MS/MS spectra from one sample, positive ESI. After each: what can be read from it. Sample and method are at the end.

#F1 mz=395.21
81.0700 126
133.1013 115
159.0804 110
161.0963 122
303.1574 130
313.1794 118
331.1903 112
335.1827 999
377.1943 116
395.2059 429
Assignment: Fragments with one fitting formula: 133.1013 C10H13+, 81.0700 C6H9+. Formula: undetermined. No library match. It comes off at 433 s.

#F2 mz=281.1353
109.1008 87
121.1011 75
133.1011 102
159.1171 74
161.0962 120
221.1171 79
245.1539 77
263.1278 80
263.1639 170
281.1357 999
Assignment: Fragments with one fitting formula: 121.1011 C9H13+, 109.1008 C8H13+. Formula: undetermined. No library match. It comes off at 440 s.

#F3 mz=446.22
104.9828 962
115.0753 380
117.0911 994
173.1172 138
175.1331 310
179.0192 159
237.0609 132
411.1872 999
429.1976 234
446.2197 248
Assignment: Fragments with one fitting formula: 173.1172 C9H17O3+, 117.0911 C6H13O2+, 115.0753 C6H11O2+. Formula: undetermined. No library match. It comes off at 440 s.

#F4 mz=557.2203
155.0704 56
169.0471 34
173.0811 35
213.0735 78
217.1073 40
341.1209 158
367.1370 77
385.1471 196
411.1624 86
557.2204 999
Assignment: Fragments with one fitting formula: 173.0811 C8H13O4+, 155.0704 C8H11O3+. Formula: undetermined. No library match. It comes off at 443 s.

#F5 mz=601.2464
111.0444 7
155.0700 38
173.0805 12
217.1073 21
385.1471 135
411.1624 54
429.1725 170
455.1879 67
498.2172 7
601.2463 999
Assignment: Fragments with one fitting formula: 155.0700 C8H11O3+. Formula: undetermined. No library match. It comes off at 446 s.

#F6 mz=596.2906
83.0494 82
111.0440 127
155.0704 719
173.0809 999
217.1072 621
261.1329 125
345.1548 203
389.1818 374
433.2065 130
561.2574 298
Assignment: Fragments with one fitting formula: 155.0704 C8H11O3+, 111.0440 C6H7O2+, 83.0494 C5H7O+. Formula: undetermined. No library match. It comes off at 446 s.

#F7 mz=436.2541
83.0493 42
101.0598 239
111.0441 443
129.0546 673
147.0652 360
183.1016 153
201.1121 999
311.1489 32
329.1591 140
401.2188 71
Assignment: Fragments with one fitting formula: 147.0652 C6H11O4+, 129.0546 C6H9O3+, 111.0441 C6H7O2+, 101.0598 C5H9O2+. Formula: undetermined. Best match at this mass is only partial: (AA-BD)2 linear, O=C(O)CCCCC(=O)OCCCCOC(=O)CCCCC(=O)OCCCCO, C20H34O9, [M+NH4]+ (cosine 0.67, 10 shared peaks). It comes off at 447 s.

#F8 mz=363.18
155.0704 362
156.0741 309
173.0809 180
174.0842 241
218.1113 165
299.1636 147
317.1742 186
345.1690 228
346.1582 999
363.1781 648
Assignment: Fragments with one fitting formula: 155.0704 C8H11O3+. Formula: undetermined. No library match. It comes off at 453 s.

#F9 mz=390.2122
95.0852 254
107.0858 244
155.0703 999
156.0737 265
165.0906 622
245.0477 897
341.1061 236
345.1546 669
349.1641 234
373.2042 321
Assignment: Fragments with one fitting formula: 155.0703 C8H11O3+, 107.0858 C8H11+, 95.0852 C7H11+. Formula: undetermined. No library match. It comes off at 455 s.

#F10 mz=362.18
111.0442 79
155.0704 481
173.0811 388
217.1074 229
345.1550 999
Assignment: Fragments with one fitting formula: 173.0811 C8H13O4+, 155.0704 C8H11O3+, 111.0442 C6H7O2+. Formula: undetermined. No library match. It comes off at 456 s.

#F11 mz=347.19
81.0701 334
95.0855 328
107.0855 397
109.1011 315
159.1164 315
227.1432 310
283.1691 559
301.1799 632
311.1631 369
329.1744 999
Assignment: Reads as calcium adduct ion (CaC16H34NO2Cl+). Estimated probability 0.64. It comes off at 463 s.

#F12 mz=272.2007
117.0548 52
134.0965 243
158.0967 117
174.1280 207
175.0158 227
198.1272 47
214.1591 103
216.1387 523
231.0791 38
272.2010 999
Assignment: Fragments with one fitting formula: 174.1280 C12H16N+, 158.0967 C11H12N+, 134.0965 C9H12N+. Formula: undetermined. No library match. It comes off at 465 s.

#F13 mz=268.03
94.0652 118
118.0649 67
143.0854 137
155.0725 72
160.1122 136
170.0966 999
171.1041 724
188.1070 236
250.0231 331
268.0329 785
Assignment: Formula: undetermined. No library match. It comes off at 470 s.

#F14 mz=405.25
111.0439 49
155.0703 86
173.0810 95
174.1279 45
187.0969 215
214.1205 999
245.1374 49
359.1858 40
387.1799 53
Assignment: Fragments with one fitting formula: 173.0810 C8H13O4+, 155.0703 C8H11O3+. Formula: undetermined. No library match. It comes off at 472 s.

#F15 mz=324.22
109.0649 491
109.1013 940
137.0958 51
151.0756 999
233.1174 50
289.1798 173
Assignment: Fragments with one fitting formula: 109.1013 C8H13+, 109.0649 C7H9O+. Formula: undetermined. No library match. It comes off at 475 s.

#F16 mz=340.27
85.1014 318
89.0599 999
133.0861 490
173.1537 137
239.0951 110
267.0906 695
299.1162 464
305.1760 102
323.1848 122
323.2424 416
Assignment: Fragments with one fitting formula: 133.0861 C6H13O3+, 89.0599 C4H9O2+, 85.1014 C6H13+. Commonly read as 133.0861 (polyethylene glycol unit), 89.0599 (polyethylene glycol unit), though other structures fit. Formula: undetermined. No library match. It comes off at 477 s.

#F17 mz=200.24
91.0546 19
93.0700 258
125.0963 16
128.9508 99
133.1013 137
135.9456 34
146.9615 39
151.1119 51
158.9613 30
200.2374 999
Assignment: Formula: undetermined. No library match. It comes off at 478 s.

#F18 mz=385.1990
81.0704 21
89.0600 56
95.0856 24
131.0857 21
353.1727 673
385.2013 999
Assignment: Fragments with one fitting formula: 89.0600 C4H9O2+. Formula: undetermined. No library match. It comes off at 480 s.

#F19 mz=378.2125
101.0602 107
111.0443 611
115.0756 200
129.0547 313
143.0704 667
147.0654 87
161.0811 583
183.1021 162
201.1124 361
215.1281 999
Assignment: Fragments with one fitting formula: 161.0811 C7H13O4+, 147.0654 C6H11O4+, 143.0704 C7H11O3+, 129.0547 C6H9O3+, 115.0756 C6H11O2+, 111.0443 C6H7O2+, 101.0602 C5H9O2+. Formula: undetermined. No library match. It comes off at 483 s.

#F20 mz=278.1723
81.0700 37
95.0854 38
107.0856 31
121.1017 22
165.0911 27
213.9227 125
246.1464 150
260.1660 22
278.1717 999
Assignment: Fragments with one fitting formula: 121.1017 C9H13+, 107.0856 C8H11+, 95.0854 C7H11+, 81.0700 C6H9+. Formula: undetermined. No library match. It comes off at 483 s.

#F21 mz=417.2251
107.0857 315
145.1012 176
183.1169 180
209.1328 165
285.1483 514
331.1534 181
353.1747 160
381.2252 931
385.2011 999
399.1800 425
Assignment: Fragments with one fitting formula: 145.1012 C11H13+, 107.0857 C8H11+. Formula: undetermined. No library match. It comes off at 485 s.

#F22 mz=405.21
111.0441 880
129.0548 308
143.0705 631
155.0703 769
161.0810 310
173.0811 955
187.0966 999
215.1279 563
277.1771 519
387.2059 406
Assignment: Fragments with one fitting formula: 173.0811 C8H13O4+, 161.0810 C7H13O4+, 155.0703 C8H11O3+, 143.0705 C7H11O3+, 129.0548 C6H9O3+, 111.0441 C6H7O2+. Formula: undetermined. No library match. It comes off at 486 s.

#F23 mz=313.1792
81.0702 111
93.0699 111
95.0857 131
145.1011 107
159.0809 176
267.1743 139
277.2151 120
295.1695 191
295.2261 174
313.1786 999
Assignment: Fragments with one fitting formula: 145.1011 C11H13+, 95.0857 C7H11+, 93.0699 C7H9+, 81.0702 C6H9+. Formula: undetermined. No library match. It comes off at 487 s.

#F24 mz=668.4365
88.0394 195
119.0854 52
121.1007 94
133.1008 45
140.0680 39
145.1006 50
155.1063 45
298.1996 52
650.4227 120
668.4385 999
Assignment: Fragments with one fitting formula: 133.1008 C10H13+, 121.1007 C9H13+, 119.0854 C9H11+, 88.0394 C3H6NO2+. Formula: undetermined. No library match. It comes off at 494 s.

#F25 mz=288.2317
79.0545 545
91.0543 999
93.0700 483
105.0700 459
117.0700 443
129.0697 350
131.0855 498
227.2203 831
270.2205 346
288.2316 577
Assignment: Fragments with one fitting formula: 131.0855 C10H11+, 129.0697 C10H9+, 117.0700 C9H9+, 105.0700 C8H9+, 93.0700 C7H9+, 91.0543 C7H7+, 79.0545 C6H7+. Commonly read as 91.0543 (benzyl or tropylium), though other structures fit. Formula: undetermined. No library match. It comes off at 497 s.

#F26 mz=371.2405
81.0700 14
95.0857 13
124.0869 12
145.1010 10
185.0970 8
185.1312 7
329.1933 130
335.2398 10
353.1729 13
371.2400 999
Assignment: Fragments with one fitting formula: 145.1010 C11H13+, 124.0869 C6H10N3+, 95.0857 C7H11+, 81.0700 C6H9+. Formula: undetermined. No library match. It comes off at 501 s.

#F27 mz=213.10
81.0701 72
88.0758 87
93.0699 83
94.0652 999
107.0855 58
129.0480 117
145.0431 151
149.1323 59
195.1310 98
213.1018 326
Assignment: Fragments with one fitting formula: 107.0855 C8H11+, 94.0652 C6H8N+, 93.0699 C7H9+, 88.0758 C4H10NO+, 81.0701 C6H9+. Formula: undetermined. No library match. It comes off at 502 s.

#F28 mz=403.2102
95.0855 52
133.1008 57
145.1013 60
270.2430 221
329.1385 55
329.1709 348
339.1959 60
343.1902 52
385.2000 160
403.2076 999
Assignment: Fragments with one fitting formula: 145.1013 C11H13+, 133.1008 C10H13+, 95.0855 C7H11+. Formula: undetermined. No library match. It comes off at 503 s.

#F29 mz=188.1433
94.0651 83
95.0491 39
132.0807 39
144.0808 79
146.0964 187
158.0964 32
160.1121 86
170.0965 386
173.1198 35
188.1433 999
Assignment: Fragments with one fitting formula: 160.1121 C11H14N+, 158.0964 C11H12N+, 146.0964 C10H12N+, 144.0808 C10H10N+, 132.0807 C9H10N+, 94.0651 C6H8N+. Formula: undetermined. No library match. It comes off at 504 s.

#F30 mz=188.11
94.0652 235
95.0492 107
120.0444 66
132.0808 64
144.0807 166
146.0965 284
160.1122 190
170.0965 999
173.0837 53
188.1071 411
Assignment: Formula: undetermined. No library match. It comes off at 505 s.

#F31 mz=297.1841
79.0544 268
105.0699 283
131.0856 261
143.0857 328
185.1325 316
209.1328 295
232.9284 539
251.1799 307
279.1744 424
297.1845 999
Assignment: Fragments with one fitting formula: 143.0857 C11H11+, 131.0856 C10H11+, 105.0699 C8H9+, 79.0544 C6H7+. Formula: undetermined. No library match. It comes off at 505 s.

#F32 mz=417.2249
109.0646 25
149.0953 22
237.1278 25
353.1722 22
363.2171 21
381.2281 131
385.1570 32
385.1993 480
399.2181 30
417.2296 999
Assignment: Fragments with one fitting formula: 109.0646 C7H9O+. Formula: undetermined. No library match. It comes off at 508 s.

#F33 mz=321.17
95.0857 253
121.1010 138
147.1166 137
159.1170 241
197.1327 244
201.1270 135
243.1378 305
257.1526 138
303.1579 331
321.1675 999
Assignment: Fragments with one fitting formula: 159.1170 C12H15+, 147.1166 C11H15+, 121.1010 C9H13+, 95.0857 C7H11+. Formula: undetermined. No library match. It comes off at 512 s.

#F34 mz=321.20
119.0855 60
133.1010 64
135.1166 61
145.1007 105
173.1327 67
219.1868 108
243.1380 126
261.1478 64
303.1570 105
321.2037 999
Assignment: Fragments with one fitting formula: 173.1327 C13H17+, 145.1007 C11H13+, 135.1166 C10H15+, 133.1010 C10H13+, 119.0855 C9H11+. Formula: undetermined. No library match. It comes off at 513 s.

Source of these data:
Source given for the study: environmental samples
Mass spectrometer: Q Exactive
Sample metadata: material: coral reef seawater dissolved organic matter; setting: coral reef; extract: PPL solid phase extraction
Title: Coral Reef DOM - HRAMP
Tags: Coral reef, DOM, Dissolved Organic Matter, Environmental Metabolomics
